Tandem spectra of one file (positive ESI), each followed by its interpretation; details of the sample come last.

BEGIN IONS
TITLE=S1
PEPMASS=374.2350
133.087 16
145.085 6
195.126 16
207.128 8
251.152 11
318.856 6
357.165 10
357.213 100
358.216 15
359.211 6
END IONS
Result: C15H36NO9+; most likely C15H32O9 as [M+NH4]+. No structure assigned. Class: Glycerolipids. This scan alone may not settle the call. (p = 0.90). Retention 133 s.
Peak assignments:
- m/z 133.087 C6H13O3+
- m/z 145.085 C7H13O3+
- m/z 357.213 C15H33O9+ loss of NH3
Chance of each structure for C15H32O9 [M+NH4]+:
- OCCOCCOCCOCCOCC(O)COCCOCCO (in silico): 5%
- 1,3-bis[2-[2-(2-hydroxyethoxy)ethoxy]ethoxy]propan-2-ol, OCCOCCOCCOCC(O)COCCOCCOCCO: 4%
- OCCOCCOCCOCCOCCOCC(O)COCCO (in silico): 3%
- not listed: 88%

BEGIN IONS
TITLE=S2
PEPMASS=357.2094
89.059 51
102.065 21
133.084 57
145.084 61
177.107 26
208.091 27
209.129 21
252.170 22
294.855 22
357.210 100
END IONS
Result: Ion formula probably C15H33O9+. This scan alone may not settle the call. Some main peaks are unassigned, so the spectrum may be mixed. Retention 133 s.

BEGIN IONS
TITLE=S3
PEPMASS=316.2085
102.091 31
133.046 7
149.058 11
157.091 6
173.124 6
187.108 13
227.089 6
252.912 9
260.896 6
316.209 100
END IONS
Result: Ion formula probably C16H30NO5+. This scan alone may not settle the call. Retention 134 s.

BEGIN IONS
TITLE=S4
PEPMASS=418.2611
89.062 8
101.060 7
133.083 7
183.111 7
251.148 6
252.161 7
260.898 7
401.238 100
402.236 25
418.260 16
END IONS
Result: Ion formula probably C17H40NO10+. Another ion of the same compound would help confirm this. (p = 0.58). Retention 142 s.
Peak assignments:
- m/z 101.060 C5H9O2+
- m/z 401.238 C17H37O10+ loss of NH3
- m/z 402.236 C16H36NO10+ loss of CH4

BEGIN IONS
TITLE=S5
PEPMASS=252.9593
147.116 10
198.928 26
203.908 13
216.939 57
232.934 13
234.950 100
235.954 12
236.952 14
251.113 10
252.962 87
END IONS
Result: Reads as inorganic or metal-containing ion. (p = 0.80). Retention 143 s.

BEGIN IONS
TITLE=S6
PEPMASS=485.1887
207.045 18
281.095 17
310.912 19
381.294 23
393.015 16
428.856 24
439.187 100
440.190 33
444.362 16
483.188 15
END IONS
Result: Precursor loses CH2O2 to 439.187. Candidate ion formulas, none certain: C29H29N2O3S+ (score 0.11, explains 50%); C25H29N2O8+ (score 0.09, explains 50%). Retention 143 s.

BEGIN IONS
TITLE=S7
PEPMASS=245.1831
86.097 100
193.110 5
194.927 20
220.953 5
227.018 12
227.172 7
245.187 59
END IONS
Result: C12H25N2O3+; most likely C12H24N2O3 as [M+H]+. No structure assigned. Class: Carboxylic acids and derivatives. This scan alone may not settle the call. (p = 0.84). Retention 144 s.
Peak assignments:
- m/z 86.097 C5H12N+
- m/z 245.187 C12H25N2O3+ (precursor)
Chance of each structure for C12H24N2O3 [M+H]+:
- Leucylleucine, CC(C)CC(N)C(=O)NC(CC(C)C)C(=O)O: 24%
- H-Leu-Ile-OH, CCC(C)C(NC(=O)C(N)CC(C)C)C(=O)O: 9%
- not listed: 67%

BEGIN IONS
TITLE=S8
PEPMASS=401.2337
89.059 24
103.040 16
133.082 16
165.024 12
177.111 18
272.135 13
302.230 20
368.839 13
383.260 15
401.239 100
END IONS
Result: Ion formula probably C17H37O10+. This scan alone may not settle the call. Retention 144 s.

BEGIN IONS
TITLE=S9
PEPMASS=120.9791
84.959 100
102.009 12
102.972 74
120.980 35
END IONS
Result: Reads as inorganic or metal-containing ion. This scan alone may not settle the call. (p = 0.76). Retention 146 s.

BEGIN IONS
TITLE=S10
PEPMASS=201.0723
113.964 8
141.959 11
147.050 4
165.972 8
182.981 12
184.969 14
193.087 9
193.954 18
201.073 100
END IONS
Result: Reads as inorganic or metal-containing ion. This scan alone may not settle the call. (p = 0.76). Retention 146 s.

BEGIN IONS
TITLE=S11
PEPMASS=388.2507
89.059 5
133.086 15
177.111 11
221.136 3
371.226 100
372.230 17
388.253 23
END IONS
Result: Ion formula probably C16H38NO9+. Another ion of the same compound would help confirm this. (p = 0.78). Retention 147 s.
Peak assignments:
- m/z 89.059 C4H9O2+
- m/z 133.086 C6H13O3+
- m/z 177.111 C8H17O4+
- m/z 371.226 C16H35O9+ loss of NH3
- m/z 388.253 C16H38NO9+ (precursor)

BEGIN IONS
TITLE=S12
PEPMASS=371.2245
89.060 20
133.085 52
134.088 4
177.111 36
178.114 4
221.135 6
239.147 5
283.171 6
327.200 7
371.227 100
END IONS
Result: Likely Octaethylene glycol, OCCOCCOCCOCCOCCOCCOCCOCCO (C16H34O9, [M+H]+). Class: Organooxygen compounds. (p = 0.89). Retention 147 s.
Peak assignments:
- m/z 89.060 C4H9O2+ from *CCOCCO
- m/z 133.085 C6H13O3+ from *CCOCCOCCO
- m/z 177.111 C8H17O4+ from *CCOCCOCCOCCO
- m/z 239.147 C10H23O6+ from *OCCOCCOCCOCCOCCO
- m/z 327.200 C14H31O8+ loss of C2H4O
- m/z 371.227 C16H35O9+ (precursor)
Chance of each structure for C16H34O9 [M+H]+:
- Octaethylene glycol, OCCOCCOCCOCCOCCOCCOCCOCCO: 89%
- not listed: 11%

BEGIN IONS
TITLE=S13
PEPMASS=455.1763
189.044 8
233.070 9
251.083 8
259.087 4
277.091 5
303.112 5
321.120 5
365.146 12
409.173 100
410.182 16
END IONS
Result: Reads as metal adduct ion. (p = 0.56). Retention 148 s.

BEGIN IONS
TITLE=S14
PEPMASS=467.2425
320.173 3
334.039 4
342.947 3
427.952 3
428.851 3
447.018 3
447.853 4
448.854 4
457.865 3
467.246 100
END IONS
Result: Ion formula probably C19H40NaO11+. Another ion of the same compound would help confirm this. Retention 152 s.

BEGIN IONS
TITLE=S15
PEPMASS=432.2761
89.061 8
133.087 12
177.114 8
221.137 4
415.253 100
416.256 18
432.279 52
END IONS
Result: Likely Nonaethylene glycol, OCCOCCOCCOCCOCCOCCOCCOCCOCCO (C18H38O10, [M+NH4]+). (p = 0.87). Retention 154 s.
Peak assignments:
- m/z 89.061 C4H9O2+ from *CCOCCO
- m/z 133.087 C6H13O3+ from *CCOCCOCCO
- m/z 177.114 C8H17O4+ from *CCOCCOCCOCCO
- m/z 221.137 C10H21O5+ from *CCOCCOCCOCCOCCO
- m/z 415.253 C18H39O10+ loss of NH3
- m/z 432.279 C18H42NO10+ (precursor)
Chance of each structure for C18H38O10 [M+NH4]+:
- Nonaethylene glycol, OCCOCCOCCOCCOCCOCCOCCOCCOCCO: 87%
- not listed: 13%

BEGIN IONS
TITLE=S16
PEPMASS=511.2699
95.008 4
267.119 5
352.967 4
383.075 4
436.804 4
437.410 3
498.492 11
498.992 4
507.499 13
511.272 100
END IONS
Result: Ion formula probably C21H44NaO12+. Another ion of the same compound would help confirm this. Retention 157 s.

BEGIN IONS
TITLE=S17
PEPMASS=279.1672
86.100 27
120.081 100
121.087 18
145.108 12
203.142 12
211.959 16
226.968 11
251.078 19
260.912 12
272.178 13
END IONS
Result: Ion formula C15H23N2O3+; adduct and structure open. Class: Carboxylic acids and derivatives. This scan alone may not settle the call. (p = 0.90). Retention 159 s.
Peak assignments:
- m/z 120.081 C8H10N+
- m/z 203.142 C14H19O+ loss of CH4N2O2
Chance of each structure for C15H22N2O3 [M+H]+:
- H-Leu-Phe-OH, CC(C)CC(N)C(=O)NC(Cc1ccccc1)C(=O)O: 13%
- H-Ile-Phe, CCC(C)C(N)C(=O)NC(Cc1ccccc1)C(=O)O: 8%
- not listed: 79%

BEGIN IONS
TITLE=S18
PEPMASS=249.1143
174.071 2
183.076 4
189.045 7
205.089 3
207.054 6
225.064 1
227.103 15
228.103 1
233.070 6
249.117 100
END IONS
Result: Likely calcium adduct ion: CaC9H20N3ONa+. (p = 0.59). Retention 161 s.

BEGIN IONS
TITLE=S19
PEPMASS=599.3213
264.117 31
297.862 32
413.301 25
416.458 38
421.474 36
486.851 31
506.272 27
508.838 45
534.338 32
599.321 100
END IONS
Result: Ion formula probably C25H52NaO14+. Another ion of the same compound would help confirm this. Some main peaks are unassigned, so the spectrum may be mixed. Retention 167 s.

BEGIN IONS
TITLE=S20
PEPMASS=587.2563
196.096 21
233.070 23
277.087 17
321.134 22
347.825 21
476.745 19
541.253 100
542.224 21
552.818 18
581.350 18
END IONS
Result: Precursor loses CH2O2 to 541.253. Retention 169 s.

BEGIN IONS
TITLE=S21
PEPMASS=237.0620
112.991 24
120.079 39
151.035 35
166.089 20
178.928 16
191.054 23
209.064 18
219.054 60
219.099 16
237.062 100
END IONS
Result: Reads as metal adduct ion. This scan alone may not settle the call. (p = 0.84). Retention 170 s.

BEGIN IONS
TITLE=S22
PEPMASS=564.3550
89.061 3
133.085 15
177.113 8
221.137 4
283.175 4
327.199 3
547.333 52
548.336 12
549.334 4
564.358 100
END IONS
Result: Likely dodecaethylene glycol, OCCOCCOCCOCCOCCOCCOCCOCCOCCOCCOCCOCCO (C24H50O13, [M+NH4]+). Class: Organooxygen compounds. (p = 0.81). Retention 173 s.
Peak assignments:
- m/z 89.061 C4H9O2+ from *CCOCCO
- m/z 133.085 C6H13O3+ from *CCOCCOCCO
- m/z 177.113 C8H17O4+ from *CCOCCOCCOCCO
- m/z 221.137 C10H21O5+ from *CCOCCOCCOCCOCCO
- m/z 283.175 C12H27O7+ from *OCCOCCOCCOCCOCCOCCO
- m/z 327.199 C14H31O8+ from *OCCOCCOCCOCCOCCOCCOCCO
- m/z 547.333 C24H51O13+ loss of NH3
- m/z 564.358 C24H54NO13+ (precursor)
Chance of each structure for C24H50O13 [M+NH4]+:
- dodecaethylene glycol, OCCOCCOCCOCCOCCOCCOCCOCCOCCOCCOCCOCCO: 81%
- not listed: 19%

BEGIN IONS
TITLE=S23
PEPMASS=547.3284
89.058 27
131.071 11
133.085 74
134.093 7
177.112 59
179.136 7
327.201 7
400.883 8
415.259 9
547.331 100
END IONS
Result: Likely dodecaethylene glycol, OCCOCCOCCOCCOCCOCCOCCOCCOCCOCCOCCOCCO (C24H50O13, [M+H]+). (p = 0.79). Retention 174 s.
Peak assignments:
- m/z 89.058 C4H9O2+ from *CCOCCO
- m/z 131.071 C6H11O3+
- m/z 133.085 C6H13O3+ from *CCOCCOCCO
- m/z 177.112 C8H17O4+ from *CCOCCOCCOCCO
- m/z 327.201 C14H31O8+ from *OCCOCCOCCOCCOCCOCCOCCO
- m/z 415.259 C18H39O10+ from *OCCOCCOCCOCCOCCOCCOCCOCCOCCO
- m/z 547.331 C24H51O13+ (precursor)
Chance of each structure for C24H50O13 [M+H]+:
- dodecaethylene glycol, OCCOCCOCCOCCOCCOCCOCCOCCOCCOCCOCCOCCO: 79%
- not listed: 21%

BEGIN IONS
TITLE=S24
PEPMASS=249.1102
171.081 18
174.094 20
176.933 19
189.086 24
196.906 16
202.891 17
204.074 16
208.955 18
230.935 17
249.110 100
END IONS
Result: Ion formula probably C14H17O4+. This scan alone may not settle the call. Some main peaks are unassigned, so the spectrum may be mixed. Retention 175 s.

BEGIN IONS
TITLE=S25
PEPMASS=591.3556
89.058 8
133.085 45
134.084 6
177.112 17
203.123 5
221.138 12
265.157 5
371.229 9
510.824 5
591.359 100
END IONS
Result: Likely HO-PEG13-OH, OCCOCCOCCOCCOCCOCCOCCOCCOCCOCCOCCOCCOCCO (C26H54O14, [M+H]+). Class: Organooxygen compounds. (p = 0.85). Retention 178 s.
Peak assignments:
- m/z 89.058 C4H9O2+ from *CCOCCO
- m/z 133.085 C6H13O3+ from *CCOCCOCCO
- m/z 177.112 C8H17O4+ from *CCOCCOCCOCCO
- m/z 221.138 C10H21O5+ from *CCOCCOCCOCCOCCO
- m/z 265.157 C19H21O+
- m/z 371.229 C16H35O9+ from *OCCOCCOCCOCCOCCOCCOCCOCCO
- m/z 591.359 C26H55O14+ (precursor)
Chance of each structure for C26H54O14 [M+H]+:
- HO-PEG13-OH, OCCOCCOCCOCCOCCOCCOCCOCCOCCOCCOCCOCCOCCO: 85%
- not listed: 15%

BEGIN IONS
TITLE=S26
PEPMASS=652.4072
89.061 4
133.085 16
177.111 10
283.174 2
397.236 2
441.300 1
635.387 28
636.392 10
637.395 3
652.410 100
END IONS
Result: Likely HO-PEG14-OH, OCCOCCOCCOCCOCCOCCOCCOCCOCCOCCOCCOCCOCCOCCO (C28H58O15, [M+NH4]+). Class: Organooxygen compounds. (p = 0.78). Retention 182 s.
Peak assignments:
- m/z 89.061 C4H9O2+ from *CCOCCO
- m/z 133.085 C6H13O3+ from *CCOCCOCCO
- m/z 177.111 C8H17O4+ from *CCOCCOCCOCCO
- m/z 283.174 C12H27O7+ from *OCCOCCOCCOCCOCCOCCO
- m/z 635.387 C28H59O15+ loss of NH3
- m/z 652.410 C28H62NO15+ (precursor)
Chance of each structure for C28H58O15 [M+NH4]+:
- HO-PEG14-OH, OCCOCCOCCOCCOCCOCCOCCOCCOCCOCCOCCOCCOCCOCCO: 78%
- not listed: 22%

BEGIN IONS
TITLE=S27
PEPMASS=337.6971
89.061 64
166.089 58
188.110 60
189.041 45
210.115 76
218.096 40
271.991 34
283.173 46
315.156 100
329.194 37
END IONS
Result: Small ions: 89.061 C4H9O2+. Retention 182 s.

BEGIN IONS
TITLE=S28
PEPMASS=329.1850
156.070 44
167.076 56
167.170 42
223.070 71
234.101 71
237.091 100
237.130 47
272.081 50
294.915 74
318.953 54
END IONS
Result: Ion formula probably C19H25N2O3+. This scan alone may not settle the call. Some main peaks are unassigned, so the spectrum may be mixed. Retention 184 s.

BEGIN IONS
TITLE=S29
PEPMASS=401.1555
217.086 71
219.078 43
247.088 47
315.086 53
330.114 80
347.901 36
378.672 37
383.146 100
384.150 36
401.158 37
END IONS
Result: Ion formula probably C22H25O7+. This scan alone may not settle the call. Some main peaks are unassigned, so the spectrum may be mixed. Retention 185 s.

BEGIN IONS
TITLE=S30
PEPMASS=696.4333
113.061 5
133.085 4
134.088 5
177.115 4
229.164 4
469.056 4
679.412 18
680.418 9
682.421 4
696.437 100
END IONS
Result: Ion formula probably C30H66NO16+. This scan alone may not settle the call. Retention 186 s.

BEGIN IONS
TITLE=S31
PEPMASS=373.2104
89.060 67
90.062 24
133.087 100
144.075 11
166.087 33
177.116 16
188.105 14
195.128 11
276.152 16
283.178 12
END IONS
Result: Ion formula probably C15H33O10+. This scan alone may not settle the call. (p = 0.74). Retention 190 s.
Peak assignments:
- m/z 89.060 C4H9O2+
- m/z 133.087 C6H13O3+
- m/z 283.178 C12H27O7+ loss of C3H6O3

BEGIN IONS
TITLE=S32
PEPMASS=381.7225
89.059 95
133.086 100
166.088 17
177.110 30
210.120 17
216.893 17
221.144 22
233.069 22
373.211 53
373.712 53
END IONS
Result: Small ions: 89.059 C4H9O2+. Retention 190 s.

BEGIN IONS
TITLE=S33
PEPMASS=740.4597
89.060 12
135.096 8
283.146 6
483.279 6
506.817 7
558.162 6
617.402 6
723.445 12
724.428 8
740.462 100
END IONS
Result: Ion formula probably C32H70NO17+. This scan alone may not settle the call. Retention 190 s.

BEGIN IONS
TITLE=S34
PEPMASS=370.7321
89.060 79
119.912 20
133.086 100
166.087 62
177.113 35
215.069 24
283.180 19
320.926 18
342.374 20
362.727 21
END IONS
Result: Small ions: 89.060 C4H9O2+. Retention 190 s.

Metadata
Organism or sample type: Homo sapiens
Instrument: maXis
Preparation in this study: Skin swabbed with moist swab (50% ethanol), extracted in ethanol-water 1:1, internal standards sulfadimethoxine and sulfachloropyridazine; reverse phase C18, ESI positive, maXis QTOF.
Method: C18 reverse phase, ESI positive, maXis
Clinical group: healthy
Material: facial skin swab
Extract: ethanol-water 1:1
Dataset: Shiseido skin samples
Keywords: skin, beauty products
